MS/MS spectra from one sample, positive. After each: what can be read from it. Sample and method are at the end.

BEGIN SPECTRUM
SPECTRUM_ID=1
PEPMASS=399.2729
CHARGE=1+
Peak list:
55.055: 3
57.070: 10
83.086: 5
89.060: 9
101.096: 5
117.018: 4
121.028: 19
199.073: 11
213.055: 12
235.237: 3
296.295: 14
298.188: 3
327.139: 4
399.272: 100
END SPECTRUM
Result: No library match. Formula: undetermined. Fragments with one fitting formula: 89.060 C4H9O2+, 83.086 C6H11+, 57.070 C4H9+, 55.055 C4H7+. Retention 6.1 min.

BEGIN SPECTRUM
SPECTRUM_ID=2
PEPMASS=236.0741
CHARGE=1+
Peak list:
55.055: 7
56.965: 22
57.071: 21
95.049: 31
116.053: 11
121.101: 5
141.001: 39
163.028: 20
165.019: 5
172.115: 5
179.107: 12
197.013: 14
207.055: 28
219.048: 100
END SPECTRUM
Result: Tentatively Diphenylsulfone, O=S(=O)(c1ccccc1)c1ccccc1 or a related isomer (C12H10O2S, [M+NH4]+). Retention 6.2 min.
Ranked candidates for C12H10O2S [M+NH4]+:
- Diphenylsulfone, O=S(=O)(c1ccccc1)c1ccccc1: 0.16
- something else: 0.84
Assigned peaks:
- m/z 219.048 C12H11O2S+
- m/z 141.001 C6H5O2S+
- m/z 121.101 C9H13+
- m/z 95.049 C6H7O+
- m/z 57.071 C4H9+
- m/z 55.055 C4H7+

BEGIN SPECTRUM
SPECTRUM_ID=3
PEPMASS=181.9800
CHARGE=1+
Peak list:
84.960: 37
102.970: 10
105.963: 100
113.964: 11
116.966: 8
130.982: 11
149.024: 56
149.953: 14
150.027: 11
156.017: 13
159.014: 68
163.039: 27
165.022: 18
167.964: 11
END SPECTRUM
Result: Reads as calcium adduct ion (CaC2H8NO4S+). Retention 6.3 min.

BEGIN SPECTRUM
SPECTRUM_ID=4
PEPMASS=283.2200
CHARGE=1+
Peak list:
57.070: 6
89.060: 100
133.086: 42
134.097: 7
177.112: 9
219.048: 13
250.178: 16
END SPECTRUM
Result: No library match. Formula: undetermined. Fragments with one fitting formula: 57.070 C4H9+. Retention 6.2 min.

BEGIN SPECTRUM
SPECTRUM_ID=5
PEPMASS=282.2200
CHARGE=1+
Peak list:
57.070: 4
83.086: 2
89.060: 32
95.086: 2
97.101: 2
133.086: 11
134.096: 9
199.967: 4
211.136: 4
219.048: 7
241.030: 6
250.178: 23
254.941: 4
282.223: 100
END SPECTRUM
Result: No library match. Formula: undetermined. Fragments with one fitting formula: 134.096 C9H12N+, 97.101 C7H13+, 95.086 C7H11+, 83.086 C6H11+, 57.070 C4H9+. Retention 6.3 min.

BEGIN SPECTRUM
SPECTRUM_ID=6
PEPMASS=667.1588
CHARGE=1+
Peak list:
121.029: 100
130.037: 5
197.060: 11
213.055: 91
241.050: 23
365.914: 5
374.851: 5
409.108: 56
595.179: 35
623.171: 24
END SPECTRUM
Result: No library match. Formula candidates: C26H32N2NaO17+, score 0.09. Neutral losses: CO2 to 623.171. Retention 6.4 min.

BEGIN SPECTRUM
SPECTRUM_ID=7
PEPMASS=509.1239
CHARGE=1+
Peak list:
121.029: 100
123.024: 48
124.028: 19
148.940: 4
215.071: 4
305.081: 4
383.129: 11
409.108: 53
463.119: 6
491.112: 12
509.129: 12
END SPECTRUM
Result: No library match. Formula candidates: C22H25N2O10S+, score 0.20. Neutral losses: H2O to 491.112. Retention 6.4 min.

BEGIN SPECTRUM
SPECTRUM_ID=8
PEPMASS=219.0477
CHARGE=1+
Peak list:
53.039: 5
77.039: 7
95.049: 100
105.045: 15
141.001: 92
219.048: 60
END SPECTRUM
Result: Likely Diphenylsulfone, O=S(=O)(c1ccccc1)c1ccccc1 (C12H10O2S, [M+H]+). Retention 6.3 min.
Ranked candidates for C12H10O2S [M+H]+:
- Diphenylsulfone, O=S(=O)(c1ccccc1)c1ccccc1: 0.90
- something else: 0.10
Assigned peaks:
- m/z 219.048 C12H11O2S+ (precursor)
- m/z 141.001 C6H5O2S+ from *S(=O)(=O)c1ccccc1
- m/z 95.049 C6H7O+
- m/z 77.039 C6H5+ phenyl
- m/z 53.039 C4H5+

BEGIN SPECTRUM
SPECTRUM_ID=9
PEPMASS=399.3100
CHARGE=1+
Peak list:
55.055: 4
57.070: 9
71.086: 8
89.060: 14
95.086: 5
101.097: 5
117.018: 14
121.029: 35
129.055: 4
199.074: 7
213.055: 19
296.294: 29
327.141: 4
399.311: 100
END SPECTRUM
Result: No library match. Formula: undetermined. Fragments with one fitting formula: 101.097 C6H13O+, 95.086 C7H11+, 89.060 C4H9O2+, 71.086 C5H11+, 57.070 C4H9+, 55.055 C4H7+. Retention 6.4 min.

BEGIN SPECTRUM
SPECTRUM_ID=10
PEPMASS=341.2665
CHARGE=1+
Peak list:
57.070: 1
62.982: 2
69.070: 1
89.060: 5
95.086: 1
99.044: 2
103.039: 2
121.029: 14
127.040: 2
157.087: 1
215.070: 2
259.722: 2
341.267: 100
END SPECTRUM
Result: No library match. Formula candidates: C18H38NaO4+, score 0.11. Fragments with one fitting formula: 127.040 C6H7O3+, 103.039 C4H7O3+, 95.086 C7H11+, 89.060 C4H9O2+, 69.070 C5H9+, 57.070 C4H9+. Retention 6.2 min.

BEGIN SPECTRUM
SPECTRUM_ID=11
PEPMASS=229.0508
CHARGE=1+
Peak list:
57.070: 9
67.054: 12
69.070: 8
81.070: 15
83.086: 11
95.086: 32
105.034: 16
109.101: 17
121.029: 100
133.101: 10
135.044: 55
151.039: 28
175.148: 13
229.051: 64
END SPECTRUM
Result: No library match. Formula: undetermined. Fragments with one fitting formula: 133.101 C10H13+. Retention 6.5 min.

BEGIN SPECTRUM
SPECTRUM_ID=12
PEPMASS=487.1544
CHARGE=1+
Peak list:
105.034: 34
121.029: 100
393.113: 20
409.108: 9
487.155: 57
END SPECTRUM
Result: Best ion formula, uncertain: C32H23O5+. Retention 6.5 min.
Assigned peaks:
- m/z 487.155 C32H23O5+ (precursor)
- m/z 409.108 C26H17O5+
- m/z 393.113 C26H17O4+
- m/z 105.034 C7H5O+

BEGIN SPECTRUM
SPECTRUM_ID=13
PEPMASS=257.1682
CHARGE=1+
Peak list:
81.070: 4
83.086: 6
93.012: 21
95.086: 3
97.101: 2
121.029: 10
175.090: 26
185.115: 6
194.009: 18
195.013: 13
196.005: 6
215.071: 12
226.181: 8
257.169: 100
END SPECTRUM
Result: Best ion formula, uncertain: C13H25N2OS+. Retention 6.3 min.

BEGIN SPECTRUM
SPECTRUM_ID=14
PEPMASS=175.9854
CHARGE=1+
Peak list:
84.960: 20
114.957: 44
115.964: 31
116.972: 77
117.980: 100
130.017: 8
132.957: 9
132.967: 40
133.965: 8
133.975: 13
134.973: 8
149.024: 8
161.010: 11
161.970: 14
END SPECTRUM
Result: Likely inorganic or metal-containing ion. Retention 6.3 min.

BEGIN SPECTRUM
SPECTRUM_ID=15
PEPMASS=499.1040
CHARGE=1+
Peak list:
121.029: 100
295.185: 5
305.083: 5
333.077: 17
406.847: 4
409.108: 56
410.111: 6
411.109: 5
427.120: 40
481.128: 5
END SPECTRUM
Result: Ion C28H19O9+, likely [M+H]+ of C28H18O9; structure open. Retention 6.1 min.
Assigned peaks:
- m/z 427.120 C26H19O6+
- m/z 409.108 C26H17O5+
- m/z 333.077 C20H13O5+
- m/z 305.083 C19H13O4+

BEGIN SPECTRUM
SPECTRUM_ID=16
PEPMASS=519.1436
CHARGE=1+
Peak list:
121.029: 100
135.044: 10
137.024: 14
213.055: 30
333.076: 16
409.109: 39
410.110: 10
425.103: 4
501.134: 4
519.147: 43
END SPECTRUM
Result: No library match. Formula candidates: C20H27N2O14+, score 0.25; C24H27N2O9S+, score 0.14. Retention 6.3 min.

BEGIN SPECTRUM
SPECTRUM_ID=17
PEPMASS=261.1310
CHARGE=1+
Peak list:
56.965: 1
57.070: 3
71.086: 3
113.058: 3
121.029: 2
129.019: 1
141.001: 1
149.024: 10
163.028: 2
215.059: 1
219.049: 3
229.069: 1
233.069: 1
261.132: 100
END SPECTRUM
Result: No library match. Formula: undetermined. Fragments with one fitting formula: 71.086 C5H11+, 57.070 C4H9+. Retention 6.4 min.

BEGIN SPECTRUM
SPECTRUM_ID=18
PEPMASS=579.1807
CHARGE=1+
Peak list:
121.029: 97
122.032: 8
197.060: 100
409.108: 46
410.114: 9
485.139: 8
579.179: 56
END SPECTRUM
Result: Best ion formula, uncertain: C38H27O6+. Retention 6.4 min.
Assigned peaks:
- m/z 579.179 C38H27O6+ (precursor)
- m/z 485.139 C32H21O5+
- m/z 409.108 C26H17O5+
- m/z 197.060 C13H9O2+

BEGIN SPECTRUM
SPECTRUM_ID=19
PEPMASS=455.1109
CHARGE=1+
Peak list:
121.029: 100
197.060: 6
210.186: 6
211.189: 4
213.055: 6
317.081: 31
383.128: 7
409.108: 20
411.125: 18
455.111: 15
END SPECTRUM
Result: Best ion formula, uncertain: C27H19O7+. Retention 6.3 min.
Assigned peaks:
- m/z 455.111 C27H19O7+ (precursor)
- m/z 411.125 C26H19O5+
- m/z 409.108 C26H17O5+
- m/z 383.128 C25H19O4+
- m/z 317.081 C20H13O4+
- m/z 213.055 C13H9O3+
- m/z 197.060 C13H9O2+

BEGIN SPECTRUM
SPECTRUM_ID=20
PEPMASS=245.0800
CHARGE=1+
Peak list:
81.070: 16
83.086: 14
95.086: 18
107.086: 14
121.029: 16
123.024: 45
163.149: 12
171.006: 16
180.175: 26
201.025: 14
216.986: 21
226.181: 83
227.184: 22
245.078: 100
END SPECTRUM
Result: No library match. Formula: undetermined. Fragments with one fitting formula: 107.086 C8H11+, 95.086 C7H11+, 83.086 C6H11+, 81.070 C6H9+. Retention 6.2 min.

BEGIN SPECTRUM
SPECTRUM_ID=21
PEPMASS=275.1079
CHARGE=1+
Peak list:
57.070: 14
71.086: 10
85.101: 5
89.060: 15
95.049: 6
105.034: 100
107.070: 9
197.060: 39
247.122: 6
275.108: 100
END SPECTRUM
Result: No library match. Formula candidates: C19H15O2+, score 0.12. Neutral losses: C6H6 to 197.060. Fragments with one fitting formula: 107.070 C4H11O3+, 89.060 C4H9O2+, 85.101 C6H13+, 71.086 C5H11+, 57.070 C4H9+. Retention 6.3 min.

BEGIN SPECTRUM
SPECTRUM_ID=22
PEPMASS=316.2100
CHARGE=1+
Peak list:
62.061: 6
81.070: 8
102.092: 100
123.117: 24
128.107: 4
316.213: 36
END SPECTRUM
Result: Ion C16H30NO5+, likely [M+H]+ of C16H29NO5; structure open. Retention 6.3 min.
Ranked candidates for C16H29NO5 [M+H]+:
- COC(=O)CCC(=O)OCCN1C(C)(C)CC(O)CC1(C)C: 0.11
- CC1(C)CC(OC(=O)CCCC(=O)O)CC(C)(C)N1CCO (in silico): 0.03
- COC(=O)CCC(=O)OC1CC(C)(C)N(CCO)C(C)(C)C1 (in silico): 0.03
- something else: 0.83
Assigned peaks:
- m/z 316.213 C16H30NO5+ (precursor)
- m/z 128.107 C7H14NO+
- m/z 123.117 C9H15+
- m/z 102.092 C5H12NO+
- m/z 81.070 C6H9+
- m/z 62.061 C2H8NO+

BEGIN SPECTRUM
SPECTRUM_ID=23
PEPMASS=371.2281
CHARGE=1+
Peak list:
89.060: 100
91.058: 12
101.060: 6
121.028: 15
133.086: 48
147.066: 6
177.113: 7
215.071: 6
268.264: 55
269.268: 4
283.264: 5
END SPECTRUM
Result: [M+H]+ of C16H34O9; probably Octaethylene glycol, OCCOCCOCCOCCOCCOCCOCCOCCO or a near isomer. Retention 6.5 min.
Ranked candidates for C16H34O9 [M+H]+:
- Octaethylene glycol, OCCOCCOCCOCCOCCOCCOCCOCCO: 0.38
- something else: 0.62
Assigned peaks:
- m/z 177.113 C8H17O4+
- m/z 147.066 C6H11O4+
- m/z 133.086 C6H13O3+
- m/z 101.060 C5H9O2+
- m/z 89.060 C4H9O2+

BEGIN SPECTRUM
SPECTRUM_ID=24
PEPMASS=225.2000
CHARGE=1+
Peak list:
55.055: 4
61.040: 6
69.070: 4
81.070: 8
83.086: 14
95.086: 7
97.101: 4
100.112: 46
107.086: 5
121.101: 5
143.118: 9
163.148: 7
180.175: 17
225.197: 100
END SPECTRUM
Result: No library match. Formula: undetermined. Retention 6.4 min.

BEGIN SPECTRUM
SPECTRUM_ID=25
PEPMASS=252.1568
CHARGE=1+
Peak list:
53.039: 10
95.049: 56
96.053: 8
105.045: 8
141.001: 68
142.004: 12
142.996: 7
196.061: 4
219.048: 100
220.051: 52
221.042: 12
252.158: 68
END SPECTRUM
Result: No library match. Formula: undetermined. Fragments with one fitting formula: 53.039 C4H5+. Retention 6.4 min.

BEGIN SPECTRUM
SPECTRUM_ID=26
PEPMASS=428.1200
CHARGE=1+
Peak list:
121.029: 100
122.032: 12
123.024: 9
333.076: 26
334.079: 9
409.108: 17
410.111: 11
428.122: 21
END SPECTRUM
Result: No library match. Formula candidates: C17H23N3O8P+, score 0.17. Neutral losses: H2O to 410.111. Retention 6.1 min.

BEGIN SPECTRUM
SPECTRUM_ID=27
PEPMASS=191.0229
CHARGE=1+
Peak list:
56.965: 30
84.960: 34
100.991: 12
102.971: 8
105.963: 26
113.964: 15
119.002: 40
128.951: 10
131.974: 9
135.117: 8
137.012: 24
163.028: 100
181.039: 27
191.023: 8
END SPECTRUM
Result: Reads as calcium adduct ion (CaC5H11O5+). Retention 6.2 min.

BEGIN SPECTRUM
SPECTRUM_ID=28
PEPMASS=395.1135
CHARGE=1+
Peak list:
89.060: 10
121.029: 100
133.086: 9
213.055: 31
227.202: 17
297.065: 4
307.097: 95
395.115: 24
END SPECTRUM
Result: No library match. Formula candidates: C14H23N2O9S+, score 0.12. Fragments with one fitting formula: 89.060 C4H9O2+. Retention 6.5 min.

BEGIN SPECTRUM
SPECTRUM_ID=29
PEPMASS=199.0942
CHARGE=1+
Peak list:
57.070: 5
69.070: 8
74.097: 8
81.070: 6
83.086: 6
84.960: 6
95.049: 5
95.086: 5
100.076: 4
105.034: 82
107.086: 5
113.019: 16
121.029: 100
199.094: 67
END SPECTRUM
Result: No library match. Formula: undetermined. Fragments with one fitting formula: 83.086 C6H11+, 69.070 C5H9+. Retention 6.2 min.

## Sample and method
MS platform: Q Exactive
Method: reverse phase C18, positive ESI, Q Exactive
Run type: blank
Project: ABX 3D Mouse Plates 1-16
Keywords: 3DMouse
Repository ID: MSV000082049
